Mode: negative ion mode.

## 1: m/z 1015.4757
71.0138;0.24 (C3H3O2-), 89.0244;0.21 (C3H5O3-), 101.0244;0.17 (C4H5O3-), 113.0245;0.20 (C5H5O3-), 161.0455;0.19 (C6H9O5-), 179.0560;0.29 (C6H11O6-), 263.0769;0.32 (C10H15O8-), 443.3163;1.00,
485.3272;0.27 (C30H45O5-), 647.3793;0.22
ID: Ion C49H75O22-, likely [M-H]- of C49H76O22; structure open. Estimated probability 0.83. CE 27.5.

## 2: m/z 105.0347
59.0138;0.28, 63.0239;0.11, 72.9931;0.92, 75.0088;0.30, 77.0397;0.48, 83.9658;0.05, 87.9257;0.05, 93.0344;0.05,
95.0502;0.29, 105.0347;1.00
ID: Ion C7H5O-, likely [M-H]- of C7H6O; structure open. CE 27.5.

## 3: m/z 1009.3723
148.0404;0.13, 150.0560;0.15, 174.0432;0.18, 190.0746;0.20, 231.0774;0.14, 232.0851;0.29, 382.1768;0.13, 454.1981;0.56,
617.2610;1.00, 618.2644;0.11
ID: Small ions: 150.0560 C8H8NO2-, 148.0404 C8H6NO2-. Formula: undetermined. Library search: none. CE 27.5.

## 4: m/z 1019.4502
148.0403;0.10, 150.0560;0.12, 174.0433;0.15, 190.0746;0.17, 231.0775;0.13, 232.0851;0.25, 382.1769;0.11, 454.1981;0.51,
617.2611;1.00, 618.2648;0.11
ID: Small ions: 150.0560 C8H8NO2-, 148.0403 C8H6NO2-. Formula: undetermined. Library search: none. CE 27.5.

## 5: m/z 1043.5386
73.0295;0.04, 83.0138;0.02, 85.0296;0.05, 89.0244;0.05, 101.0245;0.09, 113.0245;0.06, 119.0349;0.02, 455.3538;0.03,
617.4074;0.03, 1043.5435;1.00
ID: Small ions: 113.0245 C5H5O3-, 101.0245 C4H5O3-, 89.0244 C3H5O3-, 85.0296 C4H5O2-, 83.0138 C4H3O2-, 73.0295 C3H5O2-. Formula: undetermined. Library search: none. CE 27.5.

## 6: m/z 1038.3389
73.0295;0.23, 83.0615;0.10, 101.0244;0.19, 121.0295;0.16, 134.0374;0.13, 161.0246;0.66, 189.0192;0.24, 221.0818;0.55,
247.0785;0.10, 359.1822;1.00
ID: Small ions: 101.0244 C4H5O3-, 83.0615 C4H7N2-, 73.0295 C3H5O2-. Formula: undetermined. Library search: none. CE 27.5.

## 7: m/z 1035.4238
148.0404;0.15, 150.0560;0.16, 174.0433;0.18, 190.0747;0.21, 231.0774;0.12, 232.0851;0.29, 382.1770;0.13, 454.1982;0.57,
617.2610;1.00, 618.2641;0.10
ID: Small ions: 150.0560 C8H8NO2-, 148.0404 C8H6NO2-. Formula: undetermined. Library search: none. CE 27.5.

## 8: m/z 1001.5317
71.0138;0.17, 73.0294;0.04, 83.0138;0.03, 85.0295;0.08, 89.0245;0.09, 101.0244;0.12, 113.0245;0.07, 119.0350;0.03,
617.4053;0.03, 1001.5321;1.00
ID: Small ions: 119.0350 C4H7O4-, 113.0245 C5H5O3-, 101.0244 C4H5O3-, 89.0245 C3H5O3-, 85.0295 C4H5O2-, 83.0138 C4H3O2-, 73.0294 C3H5O2-, 71.0138 C3H3O2-. Formula: undetermined. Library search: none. CE 27.5.

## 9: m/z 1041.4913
89.0244;0.20 (C3H5O3-), 101.0244;0.19 (C4H5O3-), 113.0245;0.24 (C5H5O3-), 161.0455;0.21 (C6H9O5-), 179.0560;0.32 (C6H11O6-), 221.0665;0.16 (C8H13O7-), 263.0771;0.35 (C10H15O8-), 469.3319;1.00,
511.3427;0.31 (C32H47O5-), 673.3953;0.50 (C38H57O10-)
ID: Tentative composition C51H77O22-. Estimated probability 0.83. CE 27.5.

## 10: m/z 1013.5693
71.0138;0.35 (C3H3O2-), 73.0295;0.12 (C3H5O2-), 83.0139;0.09 (C4H3O2-), 85.0297;0.14 (C4H5O2-), 101.0244;0.19 (C4H5O3-), 113.0245;0.15 (C5H5O3-), 161.0453;0.07 (C6H9O5-), 465.2857;1.00 (C26H41O7-),
483.2965;0.25 (C26H43O8-), 525.3067;0.90
ID: Tentative composition C52H85O19-. Estimated probability 0.79. CE 27.5.

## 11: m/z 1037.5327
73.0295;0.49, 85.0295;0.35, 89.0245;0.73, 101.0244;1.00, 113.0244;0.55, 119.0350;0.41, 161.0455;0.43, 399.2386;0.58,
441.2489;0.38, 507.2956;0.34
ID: Small ions: 119.0350 C4H7O4-, 113.0244 C5H5O3-, 101.0244 C4H5O3-, 89.0245 C3H5O3-, 85.0295 C4H5O2-, 73.0295 C3H5O2-. Formula: undetermined. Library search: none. CE 27.5.

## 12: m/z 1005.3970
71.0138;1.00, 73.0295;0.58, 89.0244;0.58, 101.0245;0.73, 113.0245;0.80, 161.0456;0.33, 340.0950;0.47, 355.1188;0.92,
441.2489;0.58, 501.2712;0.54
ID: Small ions: 113.0245 C5H5O3-, 101.0245 C4H5O3-, 89.0244 C3H5O3-, 73.0295 C3H5O2-, 71.0138 C3H3O2-. Formula: undetermined. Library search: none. CE 27.5.

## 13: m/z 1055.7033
97.0295;0.04 (C5H5O2-), 165.1281;0.05 (C11H17O-), 171.1028;0.09 (C9H15O3-), 235.0821;0.04 (C9H15O7-), 249.1859;1.00 (C16H25O2-), 253.0929;0.20 (C9H17O8-), 277.2171;0.75 (C18H29O2-), 291.1965;0.50 (C18H27O3-),
309.2071;0.96 (C18H29O4-), 545.2964;0.07
ID: Tentative composition C61H99O14-. Estimated probability 0.75. CE 27.5.

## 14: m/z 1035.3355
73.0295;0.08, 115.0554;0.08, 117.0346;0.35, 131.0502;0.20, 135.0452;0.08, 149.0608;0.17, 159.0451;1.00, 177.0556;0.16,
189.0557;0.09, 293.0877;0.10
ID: Small ions: 131.0502 C9H7O-, 115.0554 C9H7-, 73.0295 C3H5O2-. Formula: undetermined. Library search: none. CE 27.5.

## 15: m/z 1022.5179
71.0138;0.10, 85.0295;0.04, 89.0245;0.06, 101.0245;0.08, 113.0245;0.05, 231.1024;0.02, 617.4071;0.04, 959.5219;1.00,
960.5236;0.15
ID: Small ions: 101.0245 C4H5O3-, 89.0245 C3H5O3-, 71.0138 C3H3O2-. Formula: undetermined. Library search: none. CE 27.5.

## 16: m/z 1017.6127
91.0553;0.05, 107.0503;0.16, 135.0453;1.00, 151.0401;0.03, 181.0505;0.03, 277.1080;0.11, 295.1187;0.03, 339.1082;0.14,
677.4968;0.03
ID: Small ions: 107.0503 C7H7O-, 91.0553 C7H7-. Formula: undetermined. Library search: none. CE 27.5.

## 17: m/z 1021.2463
115.0038;0.06 (C4H3O4-), 133.0143;0.13 (C4H5O5-), 151.0040;0.04, 243.0296;0.07 (C13H7O5-), 255.0299;0.18, 271.0247;0.42, 300.0274;0.77 (C15H8O7-•), 301.0339;0.07,
741.1880;1.00 (C32H37O20-), 742.1907;0.09
ID: Ion C45H49O27-, likely [M-H]- of C45H50O27; structure open. Likely class: Flavonoids. Estimated probability 0.86. CE 27.5.

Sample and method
Species named by the depositors: Adiantum capillus-veneris
Mass spectrometer: Q Exactive
Data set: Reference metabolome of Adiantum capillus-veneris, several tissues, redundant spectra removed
